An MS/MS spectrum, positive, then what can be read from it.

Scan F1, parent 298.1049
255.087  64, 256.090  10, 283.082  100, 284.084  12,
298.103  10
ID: Ranked ion formulas (unconfirmed): C12H16N3O6+ (65% of fragment height); C10H21NO7P+ (65% of fragment height). RT = 349 s

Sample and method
Source given for the study: food metagenome
MS platform: maXis
Study design: Untargeted LC-MS/MS metabolomics of non-fermented liquid foods and beverages such as sauces, juices, milks and sodas, from the Global FoodOmics project. Samples are ethanol extracts of diverse food items, with blanks and a standard mix as controls.
Extract: ethanol
Method: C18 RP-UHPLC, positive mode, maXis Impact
Study: GFOP - Food - Plate8 normalLQ
Accession: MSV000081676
